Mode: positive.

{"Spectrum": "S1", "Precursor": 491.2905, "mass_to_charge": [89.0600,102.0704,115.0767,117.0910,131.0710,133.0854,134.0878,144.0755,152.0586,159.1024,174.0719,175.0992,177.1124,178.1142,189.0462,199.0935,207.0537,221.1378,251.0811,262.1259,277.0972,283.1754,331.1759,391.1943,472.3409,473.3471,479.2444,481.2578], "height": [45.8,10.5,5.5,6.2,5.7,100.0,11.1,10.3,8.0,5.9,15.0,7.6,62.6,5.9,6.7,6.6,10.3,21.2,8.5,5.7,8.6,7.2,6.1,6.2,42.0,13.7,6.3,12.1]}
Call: Low-mass fragments fit 117.0910 C6H13O2+, 89.0600 C4H9O2+. Possible markers: 89.0600 (polyethylene glycol unit). RT 213 s.

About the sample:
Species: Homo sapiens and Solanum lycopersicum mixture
Instrument: maXis
Extract: 70/30 methanol/water, SPE Oasis HLB
Material: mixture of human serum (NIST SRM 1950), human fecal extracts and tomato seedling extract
Serum percent: 0
Data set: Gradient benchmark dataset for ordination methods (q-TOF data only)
